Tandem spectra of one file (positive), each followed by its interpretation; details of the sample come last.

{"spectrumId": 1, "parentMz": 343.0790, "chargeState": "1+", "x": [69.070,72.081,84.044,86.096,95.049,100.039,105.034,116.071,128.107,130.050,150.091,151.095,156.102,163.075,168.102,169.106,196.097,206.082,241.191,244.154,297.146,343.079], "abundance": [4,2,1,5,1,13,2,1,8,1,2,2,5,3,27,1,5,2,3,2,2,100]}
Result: Low-mass fragments fit 156.102 C8H14NO2+, 150.091 C9H12NO+, 128.107 C7H14NO+, 116.071 C5H10NO2+, 100.039 C4H6NO2+, 86.096 C5H12N+, 72.081 C4H10N+, 69.070 C5H9+. Possible markers: 86.096 (leucine or isoleucine immonium). RT 3.1 min.

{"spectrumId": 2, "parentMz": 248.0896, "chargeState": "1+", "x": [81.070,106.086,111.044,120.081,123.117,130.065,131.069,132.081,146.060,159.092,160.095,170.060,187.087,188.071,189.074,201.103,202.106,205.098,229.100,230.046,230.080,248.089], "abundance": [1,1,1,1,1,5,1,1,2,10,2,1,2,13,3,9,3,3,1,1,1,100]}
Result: Best ion formula, uncertain: C11H15NNaO4+. This scan alone may not settle the call. RT 3.1 min.

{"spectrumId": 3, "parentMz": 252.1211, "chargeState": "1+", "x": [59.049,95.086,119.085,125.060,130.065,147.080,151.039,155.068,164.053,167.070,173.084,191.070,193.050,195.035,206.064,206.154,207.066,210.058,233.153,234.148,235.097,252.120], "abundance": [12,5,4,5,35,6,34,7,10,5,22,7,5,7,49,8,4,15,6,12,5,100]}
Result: Best ion formula, uncertain: C11H19NNaO4+. This scan alone may not settle the call. RT 3.2 min.

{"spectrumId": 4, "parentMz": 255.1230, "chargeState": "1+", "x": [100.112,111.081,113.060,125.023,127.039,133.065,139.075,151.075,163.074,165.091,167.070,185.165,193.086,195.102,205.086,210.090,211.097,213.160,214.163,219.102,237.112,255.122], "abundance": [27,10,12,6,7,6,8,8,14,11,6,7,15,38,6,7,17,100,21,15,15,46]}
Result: Best ion formula, uncertain: C13H19O5+. This scan alone may not settle the call. RT 3.3 min.

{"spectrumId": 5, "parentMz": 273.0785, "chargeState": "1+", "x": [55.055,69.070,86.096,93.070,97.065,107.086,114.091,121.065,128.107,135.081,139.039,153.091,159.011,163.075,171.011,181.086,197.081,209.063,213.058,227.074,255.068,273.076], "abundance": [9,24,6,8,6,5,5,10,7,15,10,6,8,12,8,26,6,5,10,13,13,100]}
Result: Mass differences fit H2O to 255.068, CH2O2 to 227.074, C2H4O2 to 213.058, CH2O2 + H2O to 209.063. Low-mass fragments fit 139.039 C7H7O3+, 135.081 C9H11O+, 121.065 C8H9O+, 107.086 C8H11+, 97.065 C6H9O+, 93.070 C7H9+, 69.070 C5H9+, 55.055 C4H7+. RT 3.2 min.

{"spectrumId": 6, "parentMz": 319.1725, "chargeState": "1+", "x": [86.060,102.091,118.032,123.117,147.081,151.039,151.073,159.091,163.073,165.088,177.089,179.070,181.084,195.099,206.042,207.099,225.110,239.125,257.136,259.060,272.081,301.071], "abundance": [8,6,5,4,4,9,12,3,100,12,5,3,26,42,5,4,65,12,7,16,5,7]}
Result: Best ion formula, uncertain: C13H28NaO7+. Another ion of the same compound would help confirm this. RT 3.3 min.
Peak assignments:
m/z 257.136 C11H22NaO5+

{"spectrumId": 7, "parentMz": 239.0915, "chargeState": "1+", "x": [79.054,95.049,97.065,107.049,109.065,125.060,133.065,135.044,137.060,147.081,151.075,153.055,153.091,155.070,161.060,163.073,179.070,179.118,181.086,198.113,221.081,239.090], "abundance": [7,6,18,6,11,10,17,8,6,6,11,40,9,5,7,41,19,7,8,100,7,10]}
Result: Ion C12H15O5+, likely [M+H]+ of C12H14O5; structure open. Much of the strong signal is not assigned to this ion. RT 3.2 min.

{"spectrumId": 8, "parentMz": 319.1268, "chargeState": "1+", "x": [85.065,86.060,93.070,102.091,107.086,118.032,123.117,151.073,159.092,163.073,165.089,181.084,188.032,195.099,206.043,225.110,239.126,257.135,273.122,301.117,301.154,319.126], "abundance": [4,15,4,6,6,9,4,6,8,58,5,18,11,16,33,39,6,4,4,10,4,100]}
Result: Ion C14H20N2NaO5+, likely [M+Na]+ of C14H20N2O5; structure open. This scan alone may not settle the call. RT 3.2 min.
Peak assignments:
m/z 85.065 C5H9O+
m/z 86.060 C4H8NO+
m/z 93.070 C7H9+
m/z 102.091 C5H12NO+
m/z 107.086 C8H11+
m/z 123.117 C9H15+
m/z 151.073 C7H12NaO2+
m/z 159.092 C10H11N2+
m/z 163.073 C8H12NaO2+
m/z 165.089 C8H14NaO2+
m/z 181.084 C8H14NaO3+
m/z 188.032 C8H7NNaO3+
m/z 195.099 C9H16NaO3+
m/z 206.043 C8H9NNaO4+
m/z 225.110 C10H18NaO4+
m/z 273.122 C13H18N2NaO3+
m/z 301.117 C14H18N2NaO4+
m/z 319.126 C14H20N2NaO5+ (precursor)

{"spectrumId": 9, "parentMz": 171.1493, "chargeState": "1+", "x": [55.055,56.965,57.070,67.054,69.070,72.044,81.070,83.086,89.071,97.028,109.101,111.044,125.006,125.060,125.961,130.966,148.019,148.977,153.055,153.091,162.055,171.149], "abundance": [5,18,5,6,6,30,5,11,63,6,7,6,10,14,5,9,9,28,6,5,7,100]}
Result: Ion C9H19N2O+, likely [M+H]+ of C9H18N2O; structure open. RT 3.1 min.
Peak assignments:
m/z 55.055 C4H7+
m/z 57.070 C4H9+
m/z 67.054 C5H7+
m/z 69.070 C5H9+
m/z 72.044 C3H6NO+
m/z 81.070 C6H9+
m/z 83.086 C6H11+
m/z 89.071 C3H9N2O+
m/z 109.101 C8H13+
m/z 171.149 C9H19N2O+ (precursor)

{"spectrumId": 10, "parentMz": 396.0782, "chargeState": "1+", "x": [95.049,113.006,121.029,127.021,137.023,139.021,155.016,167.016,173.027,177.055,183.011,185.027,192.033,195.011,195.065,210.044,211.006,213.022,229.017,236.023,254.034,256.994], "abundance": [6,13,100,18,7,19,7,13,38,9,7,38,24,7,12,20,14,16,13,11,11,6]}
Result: Probably not a sample metabolite as such: calcium adduct ion, CaC16H22NO6S+. RT 3.1 min.

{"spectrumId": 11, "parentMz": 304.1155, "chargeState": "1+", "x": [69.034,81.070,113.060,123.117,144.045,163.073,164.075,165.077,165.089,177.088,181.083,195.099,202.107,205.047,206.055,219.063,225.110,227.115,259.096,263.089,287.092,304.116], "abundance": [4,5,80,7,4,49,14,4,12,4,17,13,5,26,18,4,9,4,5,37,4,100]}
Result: Ion C14H19NNaO5+, likely [M+Na]+ of C14H19NO5; structure open. RT 3.3 min.
Peak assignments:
m/z 69.034 C4H5O+
m/z 81.070 C6H9+
m/z 113.060 C6H9O2+
m/z 123.117 C9H15+
m/z 144.045 C9H6NO+
m/z 163.073 C8H12NaO2+
m/z 165.089 C8H14NaO2+
m/z 177.088 C9H14NaO2+
m/z 181.083 C8H14NaO3+
m/z 195.099 C9H16NaO3+
m/z 202.107 C9H16NO4+
m/z 205.047 C9H10NaO4+
m/z 206.055 C9H11NaO4+•
m/z 219.063 C10H12NaO4+
m/z 263.089 C12H16NaO5+
m/z 304.116 C14H19NNaO5+ (precursor)

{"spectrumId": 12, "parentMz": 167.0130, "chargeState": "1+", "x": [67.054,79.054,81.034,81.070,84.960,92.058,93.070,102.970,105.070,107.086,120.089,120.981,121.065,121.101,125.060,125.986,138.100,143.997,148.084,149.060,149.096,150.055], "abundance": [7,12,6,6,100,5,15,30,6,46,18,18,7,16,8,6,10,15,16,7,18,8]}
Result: Reads as inorganic or metal-containing ion. This scan alone may not settle the call. RT 3.2 min.

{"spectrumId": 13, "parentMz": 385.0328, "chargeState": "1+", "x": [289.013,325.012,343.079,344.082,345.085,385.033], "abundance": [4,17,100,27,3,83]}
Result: Best ion formula, uncertain: C14H16Cl2N2NaO5+. Another ion of the same compound would help confirm this. Much of the strong signal is not assigned to this ion. RT 3.1 min.

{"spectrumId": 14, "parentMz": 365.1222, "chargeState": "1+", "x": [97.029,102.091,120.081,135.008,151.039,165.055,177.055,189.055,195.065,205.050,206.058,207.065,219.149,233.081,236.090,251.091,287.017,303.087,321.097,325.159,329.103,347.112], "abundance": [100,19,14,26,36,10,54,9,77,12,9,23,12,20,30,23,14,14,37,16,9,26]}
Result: Ranked ion formulas (unconfirmed): C12H22N4O7P+ (score 0.13, explains 89%). Mass differences fit H2O to 347.112, C5H8O4 to 233.081. Low-mass fragments fit 120.081 C8H10N+, 102.091 C5H12NO+, 97.029 C5H5O2+. RT 3.1 min.

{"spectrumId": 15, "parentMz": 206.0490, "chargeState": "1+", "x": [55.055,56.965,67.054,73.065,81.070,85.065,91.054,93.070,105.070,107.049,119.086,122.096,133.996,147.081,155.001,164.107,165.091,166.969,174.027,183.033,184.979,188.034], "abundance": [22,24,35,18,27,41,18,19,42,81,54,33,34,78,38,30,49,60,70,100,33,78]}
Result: Low-mass fragments fit 91.054 C7H7+, 85.065 C5H9O+, 81.070 C6H9+, 73.065 C4H9O+, 67.054 C5H7+, 55.055 C4H7+. Possible markers: 91.054 (benzyl or tropylium). RT 3.2 min.

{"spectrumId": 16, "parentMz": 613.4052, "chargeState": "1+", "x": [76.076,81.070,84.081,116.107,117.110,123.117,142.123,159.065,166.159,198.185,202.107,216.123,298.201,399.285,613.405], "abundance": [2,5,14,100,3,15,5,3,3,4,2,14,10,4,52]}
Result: Ion C32H57N2O9+, likely [M+H]+ of C32H56N2O9; structure open. RT 3.1 min.
Peak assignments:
m/z 81.070 C6H9+
m/z 84.081 C5H10N+
m/z 116.107 C6H14NO+
m/z 123.117 C9H15+
m/z 142.123 C8H16NO+
m/z 216.123 C10H18NO4+
m/z 298.201 C16H28NO4+
m/z 613.405 C32H57N2O9+ (precursor)

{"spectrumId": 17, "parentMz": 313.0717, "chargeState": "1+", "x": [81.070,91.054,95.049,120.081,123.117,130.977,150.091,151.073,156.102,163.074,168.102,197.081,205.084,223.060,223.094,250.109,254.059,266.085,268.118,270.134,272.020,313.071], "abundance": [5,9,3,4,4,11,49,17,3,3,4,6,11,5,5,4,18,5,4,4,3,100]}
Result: Ion C12H18NaO6S+, likely [M+Na]+ of C12H18O6S; structure open. This scan alone may not settle the call. RT 3.1 min.
Peak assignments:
m/z 81.070 C6H9+
m/z 91.054 C7H7+
m/z 95.049 C6H7O+
m/z 123.117 C9H15+
m/z 130.977 C2H4NaO3S+
m/z 151.073 C7H12NaO2+
m/z 163.074 C8H12NaO2+
m/z 197.081 C10H13O4+
m/z 205.084 C10H14NaO3+
m/z 223.060 C11H11O5+
m/z 223.094 C10H16NaO4+
m/z 313.071 C12H18NaO6S+ (precursor)

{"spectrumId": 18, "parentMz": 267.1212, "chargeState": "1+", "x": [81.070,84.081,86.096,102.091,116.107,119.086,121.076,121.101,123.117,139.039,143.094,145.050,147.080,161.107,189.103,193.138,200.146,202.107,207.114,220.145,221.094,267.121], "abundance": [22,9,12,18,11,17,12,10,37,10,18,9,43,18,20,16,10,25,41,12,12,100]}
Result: Low-mass fragments fit 161.107 C10H13N2+, 145.050 C6H9O4+, 139.039 C7H7O3+, 123.117 C9H15+, 121.101 C9H13+, 121.076 C7H9N2+, 119.086 C9H11+, 116.107 C6H14NO+, 102.091 C5H12NO+, 86.096 C5H12N+, 84.081 C5H10N+, 81.070 C6H9+. Possible markers: 86.096 (leucine or isoleucine immonium), 84.081 (lysine or pipecolate immonium). RT 3.3 min.

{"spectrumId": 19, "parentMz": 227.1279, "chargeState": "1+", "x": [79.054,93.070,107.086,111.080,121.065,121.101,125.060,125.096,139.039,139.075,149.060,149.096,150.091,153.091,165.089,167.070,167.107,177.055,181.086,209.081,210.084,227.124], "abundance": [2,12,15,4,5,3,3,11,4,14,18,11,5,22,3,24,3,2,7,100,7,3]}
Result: Composition C12H19O4+; not identified further. RT 3.3 min.
Peak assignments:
m/z 93.070 C7H9+
m/z 107.086 C8H11+
m/z 121.065 C8H9O+
m/z 125.096 C8H13O+
m/z 139.039 C7H7O3+
m/z 139.075 C8H11O2+
m/z 149.060 C9H9O2+
m/z 149.096 C10H13O+
m/z 153.091 C9H13O2+
m/z 167.070 C9H11O3+
m/z 181.086 C10H13O3+

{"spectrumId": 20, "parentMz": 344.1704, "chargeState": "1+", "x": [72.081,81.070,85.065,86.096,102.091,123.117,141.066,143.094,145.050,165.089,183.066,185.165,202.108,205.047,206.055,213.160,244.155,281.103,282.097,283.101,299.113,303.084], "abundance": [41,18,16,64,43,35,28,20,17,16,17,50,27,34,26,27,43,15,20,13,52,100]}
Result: Best ion formula, uncertain: C16H26NO7+. Another ion of the same compound would help confirm this. RT 3.2 min.
Peak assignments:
m/z 72.081 C4H10N+
m/z 81.070 C6H9+
m/z 85.065 C5H9O+
m/z 86.096 C5H12N+
m/z 102.091 C5H12NO+
m/z 123.117 C9H15+
m/z 145.050 C6H9O4+
m/z 183.066 C9H11O4+
m/z 202.108 C9H16NO4+
m/z 244.155 C12H22NO4+
m/z 281.103 C14H17O6+
m/z 282.097 C13H16NO6+
m/z 299.113 C14H19O7+

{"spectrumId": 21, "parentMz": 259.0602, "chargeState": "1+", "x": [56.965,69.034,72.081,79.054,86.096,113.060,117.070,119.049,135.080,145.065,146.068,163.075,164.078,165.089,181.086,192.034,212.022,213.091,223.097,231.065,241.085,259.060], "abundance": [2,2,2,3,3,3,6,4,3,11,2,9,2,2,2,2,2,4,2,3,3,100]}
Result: Mass differences fit CO to 231.065. Low-mass fragments fit 117.070 C9H9+, 79.054 C6H7+, 72.081 C4H10N+, 69.034 C4H5O+. RT 3.1 min.

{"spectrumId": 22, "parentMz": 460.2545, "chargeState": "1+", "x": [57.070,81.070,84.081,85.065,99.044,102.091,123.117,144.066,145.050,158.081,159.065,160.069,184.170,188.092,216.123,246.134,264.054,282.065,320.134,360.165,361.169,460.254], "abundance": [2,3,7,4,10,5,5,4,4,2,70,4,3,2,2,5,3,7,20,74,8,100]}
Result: Ion C22H38NO9+, likely [M+H]+ of C22H37NO9; structure open. RT 3.1 min.
Possible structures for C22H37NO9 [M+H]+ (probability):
18% COC(=O)CCC(=O)OCCOC(=O)CCC(=O)OCCN1C(C)(C)CC(O)CC1(C)C (in silico)
82% something else
Peak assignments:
m/z 84.081 C5H10N+
m/z 85.065 C5H9O+
m/z 99.044 C5H7O2+
m/z 102.091 C5H12NO+
m/z 123.117 C9H15+
m/z 144.066 C6H10NO3+
m/z 145.050 C6H9O4+
m/z 159.065 C7H11O4+
m/z 184.170 C11H22NO+
m/z 246.134 C11H20NO5+
m/z 320.134 C13H22NO8+
m/z 360.165 C16H26NO8+
m/z 460.254 C22H38NO9+ (precursor)

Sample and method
Sample origin: Alternaria
Mass spectrometer: Q Exactive
Extract: ethyl acetate
Time: 3 weeks
Method: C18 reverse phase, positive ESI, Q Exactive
Material: fungal culture extract
Dataset: Chemical and Genetic Fungal Diversity
